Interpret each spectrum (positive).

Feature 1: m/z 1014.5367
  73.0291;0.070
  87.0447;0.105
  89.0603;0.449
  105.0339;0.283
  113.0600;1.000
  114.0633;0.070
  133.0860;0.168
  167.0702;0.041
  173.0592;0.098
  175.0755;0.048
Fragments with one fitting formula: 89.0603 C4H9O2+, 87.0447 C4H7O2+, 73.0291 C3H5O2+. Retention 20.8 min.

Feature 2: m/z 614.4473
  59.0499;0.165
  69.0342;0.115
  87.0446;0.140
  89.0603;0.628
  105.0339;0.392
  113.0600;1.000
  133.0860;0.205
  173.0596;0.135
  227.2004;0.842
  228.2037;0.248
Tentatively CCCCCCCCCCCC(=O)OCCOCCOCCOCCOCCOCCOCCOCCOCCO or a related isomer (C30H60O11, [M+NH4]+). Retention 20.8 min.
Ranked candidates for C30H60O11 [M+NH4]+: 0.24 CCCCCCCCCCCC(=O)OCCOCCOCCOCCOCCOCCOCCOCCOCCO; 0.76 none of these
Peak formulas, by exact mass: 59.0499: C3H7O+; 69.0342: C4H5O+; 87.0446: C4H7O2+; 89.0603: C4H9O2+; 105.0339: C7H5O+; 113.0600: C6H9O2+; 227.2004: C14H27O2+

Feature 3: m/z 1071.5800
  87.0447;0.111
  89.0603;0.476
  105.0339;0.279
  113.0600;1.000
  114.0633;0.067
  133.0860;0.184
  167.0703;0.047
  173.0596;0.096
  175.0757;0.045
Fragments with one fitting formula: 89.0603 C4H9O2+, 87.0447 C4H7O2+. Retention 20.8 min.

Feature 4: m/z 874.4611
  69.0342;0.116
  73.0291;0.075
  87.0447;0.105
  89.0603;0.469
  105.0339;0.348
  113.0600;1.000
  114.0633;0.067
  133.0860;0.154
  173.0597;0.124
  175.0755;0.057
Fragments with one fitting formula: 89.0603 C4H9O2+, 87.0447 C4H7O2+, 73.0291 C3H5O2+. Retention 20.8 min.

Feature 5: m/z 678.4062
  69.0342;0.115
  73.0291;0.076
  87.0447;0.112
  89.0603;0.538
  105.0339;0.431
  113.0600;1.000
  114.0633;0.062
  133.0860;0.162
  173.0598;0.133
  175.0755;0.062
Fragments with one fitting formula: 89.0603 C4H9O2+, 87.0447 C4H7O2+, 73.0291 C3H5O2+. Retention 20.8 min.

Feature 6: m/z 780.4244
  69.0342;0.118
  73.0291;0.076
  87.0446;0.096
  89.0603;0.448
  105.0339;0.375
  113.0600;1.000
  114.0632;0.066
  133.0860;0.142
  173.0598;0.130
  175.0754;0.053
Fragments with one fitting formula: 89.0603 C4H9O2+, 87.0446 C4H7O2+, 73.0291 C3H5O2+. Retention 20.9 min.

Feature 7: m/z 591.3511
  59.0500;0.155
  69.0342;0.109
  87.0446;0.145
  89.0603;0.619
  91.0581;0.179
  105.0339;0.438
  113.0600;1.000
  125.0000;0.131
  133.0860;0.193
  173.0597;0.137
Best ion formula, uncertain: C26H56O12P+. Retention 20.9 min.
Ranked candidates for C26H55O12P [M+H]+: 0.17 CCCCCCCCCCOCCOCCOCCOCCOCCOCCOCCOCCOP(=O)(O)O (in silico); 0.83 none of these
Peak formulas, by exact mass: 59.0500: C3H7O+; 69.0342: C4H5O+; 87.0446: C4H7O2+; 89.0603: C4H9O2+; 105.0339: C7H5O+; 113.0600: C6H9O2+; 125.0000: C2H6O4P+

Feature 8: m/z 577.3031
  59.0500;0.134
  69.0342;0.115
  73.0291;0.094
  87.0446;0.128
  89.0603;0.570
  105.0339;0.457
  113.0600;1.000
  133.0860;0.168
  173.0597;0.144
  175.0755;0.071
Tentative formulas, best first: C31H45O10+, score 0.22. Fragments with one fitting formula: 89.0603 C4H9O2+, 87.0446 C4H7O2+, 73.0291 C3H5O2+, 59.0500 C3H7O+. Retention 20.9 min.

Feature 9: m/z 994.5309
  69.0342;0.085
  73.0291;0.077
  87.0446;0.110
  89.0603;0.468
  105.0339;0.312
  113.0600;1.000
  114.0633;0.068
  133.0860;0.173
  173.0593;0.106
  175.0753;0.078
Fragments with one fitting formula: 89.0603 C4H9O2+, 87.0446 C4H7O2+, 73.0291 C3H5O2+. Retention 20.9 min.

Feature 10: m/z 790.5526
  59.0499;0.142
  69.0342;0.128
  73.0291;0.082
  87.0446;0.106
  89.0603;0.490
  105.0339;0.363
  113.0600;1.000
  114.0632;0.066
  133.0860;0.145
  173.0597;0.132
Best ion formula, uncertain: C38H80NO15+. Retention 20.9 min.
Ranked candidates for C38H76O15 [M+NH4]+: 0.41 CCCCCCCCCCCC(=O)OCCOCCOCCOCCOCCOCCOCCOCCOCCOCCOCCOCCOCCO; 0.59 none of these
Peak formulas, by exact mass: 59.0499: C3H7O+; 69.0342: C4H5O+; 73.0291: C3H5O2+; 87.0446: C4H7O2+; 89.0603: C4H9O2+; 105.0339: C7H5O+; 113.0600: C6H9O2+

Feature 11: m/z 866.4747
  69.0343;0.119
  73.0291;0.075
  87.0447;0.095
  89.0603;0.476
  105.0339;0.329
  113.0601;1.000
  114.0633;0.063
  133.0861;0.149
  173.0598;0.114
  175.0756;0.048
Fragments with one fitting formula: 89.0603 C4H9O2+, 87.0447 C4H7O2+, 73.0291 C3H5O2+. Retention 20.9 min.

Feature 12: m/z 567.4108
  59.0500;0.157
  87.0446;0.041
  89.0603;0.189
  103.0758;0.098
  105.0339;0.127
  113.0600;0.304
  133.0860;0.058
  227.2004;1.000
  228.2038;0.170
Tentatively CCCCCCCCCCCC(=O)OCCOCCOCCOCCOCCOCCOCCOCCOC or a related isomer (C29H58O10, [M+H]+). Retention 20.9 min.
Ranked candidates for C29H58O10 [M+H]+: 0.39 CCCCCCCCCCCC(=O)OCCOCCOCCOCCOCCOCCOCCOCCOC; 0.61 none of these
Peak formulas, by exact mass: 59.0500: C3H7O+; 87.0446: C4H7O2+; 89.0603: C4H9O2+; 103.0758: C5H11O2+; 105.0339: C7H5O+; 113.0600: C6H9O2+; 227.2004: C14H27O2+

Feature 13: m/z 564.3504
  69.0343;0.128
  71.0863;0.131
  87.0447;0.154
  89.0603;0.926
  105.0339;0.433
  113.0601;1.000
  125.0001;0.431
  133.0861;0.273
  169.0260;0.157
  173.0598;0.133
C24H55NO11P+; most likely C24H51O11P as [M+NH4]+. No structure assigned. Retention 20.9 min.
Ranked candidates for C24H51O11P [M+NH4]+: 0.17 CCCCCCCCCCOCCOCCOCCOCCOCCOCCOCCOP(=O)(O)O (in silico); 0.83 none of these
Peak formulas, by exact mass: 69.0343: C4H5O+; 71.0863: C5H11+; 87.0447: C4H7O2+; 89.0603: C4H9O2+; 105.0339: C7H5O+; 113.0601: C6H9O2+; 125.0001: C2H6O4P+; 169.0260: C4H10O5P+

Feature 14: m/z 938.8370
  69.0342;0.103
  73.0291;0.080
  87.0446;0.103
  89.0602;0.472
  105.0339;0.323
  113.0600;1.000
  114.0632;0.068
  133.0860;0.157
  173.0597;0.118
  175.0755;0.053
Fragments with one fitting formula: 89.0602 C4H9O2+, 87.0446 C4H7O2+, 73.0291 C3H5O2+. Retention 20.9 min.

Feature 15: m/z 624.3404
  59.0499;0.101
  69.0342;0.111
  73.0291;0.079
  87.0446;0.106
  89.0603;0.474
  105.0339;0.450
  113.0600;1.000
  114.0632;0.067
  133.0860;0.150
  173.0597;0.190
Tentative formulas, best first: C32H50NO11+, score 0.24. Fragments with one fitting formula: 89.0603 C4H9O2+, 87.0446 C4H7O2+, 73.0291 C3H5O2+, 59.0499 C3H7O+. Retention 20.9 min.

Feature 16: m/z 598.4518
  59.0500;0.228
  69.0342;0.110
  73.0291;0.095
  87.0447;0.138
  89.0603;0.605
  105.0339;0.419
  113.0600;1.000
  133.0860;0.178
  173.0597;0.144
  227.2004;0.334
Tentative formulas, best first: C30H64NO10+, score 0.48. Fragments with one fitting formula: 89.0603 C4H9O2+, 87.0447 C4H7O2+, 73.0291 C3H5O2+, 59.0500 C3H7O+. Retention 20.9 min.

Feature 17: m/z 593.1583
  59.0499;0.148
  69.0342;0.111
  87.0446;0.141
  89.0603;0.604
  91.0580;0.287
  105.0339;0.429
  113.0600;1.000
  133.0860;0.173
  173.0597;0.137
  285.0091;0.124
Fragments with one fitting formula: 89.0603 C4H9O2+, 87.0446 C4H7O2+, 59.0499 C3H7O+. Retention 20.9 min.

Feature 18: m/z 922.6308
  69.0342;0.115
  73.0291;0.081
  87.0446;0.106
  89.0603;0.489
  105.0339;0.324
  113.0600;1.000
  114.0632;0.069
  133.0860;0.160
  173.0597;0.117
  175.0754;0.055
Best ion formula, uncertain: C44H92NO18+. Another ion of the same compound would help confirm this. Retention 21.0 min.
Peak formulas, by exact mass: 69.0342: C4H5O+; 73.0291: C3H5O2+; 87.0446: C4H7O2+; 89.0603: C4H9O2+; 105.0339: C7H5O+; 113.0600: C6H9O2+; 175.0754: C11H11O2+

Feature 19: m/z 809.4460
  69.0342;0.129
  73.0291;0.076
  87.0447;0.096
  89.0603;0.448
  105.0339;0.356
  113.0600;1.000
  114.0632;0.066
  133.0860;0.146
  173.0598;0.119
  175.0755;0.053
Fragments with one fitting formula: 89.0603 C4H9O2+, 87.0447 C4H7O2+, 73.0291 C3H5O2+. Retention 21.0 min.

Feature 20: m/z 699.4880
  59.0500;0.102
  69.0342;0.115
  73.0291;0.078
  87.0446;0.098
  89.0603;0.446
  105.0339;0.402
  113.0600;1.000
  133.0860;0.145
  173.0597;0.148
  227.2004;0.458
Likely CCCCCCCCCCCC(=O)OCCOCCOCCOCCOCCOCCOCCOCCOCCOCCOCCOC or a close isomer (C35H70O13, [M+H]+). Retention 21.0 min.
Ranked candidates for C35H70O13 [M+H]+: 0.71 CCCCCCCCCCCC(=O)OCCOCCOCCOCCOCCOCCOCCOCCOCCOCCOCCOC; 0.29 none of these
Peak formulas, by exact mass: 59.0500: C3H7O+; 69.0342: C4H5O+; 73.0291: C3H5O2+; 87.0446: C4H7O2+; 89.0603: C4H9O2+; 105.0339: C7H5O+; 113.0600: C6H9O2+; 227.2004: C14H27O2+

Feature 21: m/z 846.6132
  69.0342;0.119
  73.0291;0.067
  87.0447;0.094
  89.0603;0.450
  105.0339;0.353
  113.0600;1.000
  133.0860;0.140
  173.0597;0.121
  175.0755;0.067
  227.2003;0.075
Fragments with one fitting formula: 89.0603 C4H9O2+, 87.0447 C4H7O2+, 73.0291 C3H5O2+. Retention 21.0 min.

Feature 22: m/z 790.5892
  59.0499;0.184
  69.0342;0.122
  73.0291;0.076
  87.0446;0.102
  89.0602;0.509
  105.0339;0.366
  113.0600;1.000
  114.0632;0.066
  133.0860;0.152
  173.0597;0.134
Best ion formula, uncertain: C39H84NO14+. The call may need more than this one scan. Retention 21.0 min.
Ranked candidates for C39H80O14 [M+NH4]+: 0.14 CCCCCCCCCCCCCOCCOCCOCCOCCOCCOCCOCCOCCOCCOCCOCCOCCOCCO; 0.03 CC(C)CCCCCCCCCCOCCOCCOCCOCCOCCOCCOCCOCCOCCOCCOCCOCCOCCO; 0.83 none of these
Peak formulas, by exact mass: 59.0499: C3H7O+; 69.0342: C4H5O+; 73.0291: C3H5O2+; 87.0446: C4H7O2+; 89.0602: C4H9O2+; 105.0339: C7H5O+; 113.0600: C6H9O2+

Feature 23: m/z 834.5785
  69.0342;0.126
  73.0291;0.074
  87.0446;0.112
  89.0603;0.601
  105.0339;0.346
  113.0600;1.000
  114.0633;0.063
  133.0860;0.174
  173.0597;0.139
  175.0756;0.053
Best ion formula, uncertain: C40H84NO16+. Retention 21.0 min.
Ranked candidates for C40H80O16 [M+NH4]+: 0.14 CCCCCCCCCCCC(=O)OCCOCCOCCOCCOCCOCCOCCOCCOCCOCCOCCOCCOCCOCCO; 0.86 none of these
Peak formulas, by exact mass: 69.0342: C4H5O+; 73.0291: C3H5O2+; 87.0446: C4H7O2+; 89.0603: C4H9O2+; 105.0339: C7H5O+; 113.0600: C6H9O2+; 175.0756: C11H11O2+

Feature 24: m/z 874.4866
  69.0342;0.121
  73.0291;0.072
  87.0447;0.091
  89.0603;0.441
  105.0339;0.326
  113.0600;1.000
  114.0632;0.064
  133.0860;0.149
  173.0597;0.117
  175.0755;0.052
Fragments with one fitting formula: 89.0603 C4H9O2+, 87.0447 C4H7O2+, 73.0291 C3H5O2+. Retention 21.0 min.

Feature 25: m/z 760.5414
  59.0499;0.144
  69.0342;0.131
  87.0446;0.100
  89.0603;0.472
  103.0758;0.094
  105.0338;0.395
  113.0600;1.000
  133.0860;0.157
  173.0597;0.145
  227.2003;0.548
C37H78NO14+; most likely C37H74O14 as [M+NH4]+. No structure assigned. Retention 21.0 min.
Ranked candidates for C37H74O14 [M+NH4]+: 0.47 CCCCCCCCCCCC(=O)OCCOCCOCCOCCOCCOCCOCCOCCOCCOCCOCCOCCOC; 0.53 none of these
Peak formulas, by exact mass: 59.0499: C3H7O+; 69.0342: C4H5O+; 87.0446: C4H7O2+; 89.0603: C4H9O2+; 103.0758: C5H11O2+; 105.0338: C7H5O+; 113.0600: C6H9O2+; 227.2003: C14H27O2+

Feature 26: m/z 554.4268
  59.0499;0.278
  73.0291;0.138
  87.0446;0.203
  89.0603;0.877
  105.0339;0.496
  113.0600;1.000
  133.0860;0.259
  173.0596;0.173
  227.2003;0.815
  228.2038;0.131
Best ion formula, uncertain: C28H60NO9+. The call may need more than this one scan. Retention 21.0 min.
Ranked candidates for C28H56O9 [M+NH4]+: 0.21 CCCCCCCCCCCCOCCOCCOCCOCCOCCOCCOCCOC(C)=O; 0.79 none of these
Peak formulas, by exact mass: 59.0499: C3H7O+; 73.0291: C3H5O2+; 87.0446: C4H7O2+; 89.0603: C4H9O2+; 105.0339: C7H5O+; 113.0600: C6H9O2+; 227.2003: C14H27O2+

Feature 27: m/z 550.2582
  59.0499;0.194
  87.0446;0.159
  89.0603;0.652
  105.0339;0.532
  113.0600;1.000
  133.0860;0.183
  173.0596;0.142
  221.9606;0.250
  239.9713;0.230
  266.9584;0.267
Fragments with one fitting formula: 89.0603 C4H9O2+, 87.0446 C4H7O2+, 59.0499 C3H7O+. Retention 21.0 min.

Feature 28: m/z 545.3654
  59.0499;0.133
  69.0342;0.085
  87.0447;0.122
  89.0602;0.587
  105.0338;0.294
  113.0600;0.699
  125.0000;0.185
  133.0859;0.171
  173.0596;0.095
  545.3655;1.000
Tentatively CCCCCCCCCCCC(=O)OCCOCCOCCOCCOCCOCCOCCOC or a related isomer (C27H54O9, [M+Na]+). Likely class: Fatty Acyls. Another ion of the same compound would help confirm this. Retention 21.0 min.
Peak formulas, by exact mass: 59.0499: C3H7O+; 69.0342: C4H5O+; 87.0447: C4H7O2+; 89.0602: C4H9O2+; 105.0338: C7H5O+; 113.0600: C6H9O2+; 545.3655: precursor

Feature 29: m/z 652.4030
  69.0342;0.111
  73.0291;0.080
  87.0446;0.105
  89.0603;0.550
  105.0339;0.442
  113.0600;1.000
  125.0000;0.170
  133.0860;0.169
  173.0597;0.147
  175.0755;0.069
Best ion formula, uncertain: C30H63KNO11+. Another ion of the same compound would help confirm this. Retention 21.0 min.
Peak formulas, by exact mass: 69.0342: C4H5O+; 73.0291: C3H5O2+; 87.0446: C4H7O2+; 89.0603: C4H9O2+; 105.0339: C7H5O+; 113.0600: C6H9O2+; 125.0000: C4H6KO2+; 175.0755: C11H11O2+

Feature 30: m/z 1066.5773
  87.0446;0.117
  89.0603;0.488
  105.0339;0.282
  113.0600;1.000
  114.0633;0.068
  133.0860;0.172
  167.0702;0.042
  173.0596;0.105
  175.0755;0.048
Fragments with one fitting formula: 89.0603 C4H9O2+, 87.0446 C4H7O2+. Retention 21.0 min.

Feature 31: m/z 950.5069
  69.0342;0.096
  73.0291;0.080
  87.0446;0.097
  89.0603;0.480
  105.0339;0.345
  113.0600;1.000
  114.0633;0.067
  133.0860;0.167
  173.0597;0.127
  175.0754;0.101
Fragments with one fitting formula: 89.0603 C4H9O2+, 87.0446 C4H7O2+, 73.0291 C3H5O2+. Retention 21.0 min.

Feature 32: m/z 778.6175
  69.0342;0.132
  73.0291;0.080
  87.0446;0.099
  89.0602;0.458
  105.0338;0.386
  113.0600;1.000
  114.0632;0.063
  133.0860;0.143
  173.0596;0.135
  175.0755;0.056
Fragments with one fitting formula: 89.0602 C4H9O2+, 87.0446 C4H7O2+, 73.0291 C3H5O2+. Retention 21.0 min.

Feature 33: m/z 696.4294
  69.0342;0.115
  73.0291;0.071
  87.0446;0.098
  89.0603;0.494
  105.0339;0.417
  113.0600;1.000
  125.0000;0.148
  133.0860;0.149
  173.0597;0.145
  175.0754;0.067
Fragments with one fitting formula: 89.0603 C4H9O2+, 87.0446 C4H7O2+, 73.0291 C3H5O2+. Retention 21.0 min.

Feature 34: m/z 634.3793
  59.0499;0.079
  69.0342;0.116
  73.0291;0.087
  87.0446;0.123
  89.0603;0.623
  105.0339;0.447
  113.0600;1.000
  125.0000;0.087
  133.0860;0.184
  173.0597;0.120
Best ion formula, uncertain: C31H56NO12+. The call may need more than this one scan. Retention 21.0 min.
Peak formulas, by exact mass: 59.0499: C3H7O+; 69.0342: C4H5O+; 73.0291: C3H5O2+; 87.0446: C4H7O2+; 89.0603: C4H9O2+; 105.0339: C7H5O+; 113.0600: C6H9O2+

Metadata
Species: Theonella swinhoei
Mass spectrometer: Q Exactive
This injection: strain: yellow chemotype
Dataset: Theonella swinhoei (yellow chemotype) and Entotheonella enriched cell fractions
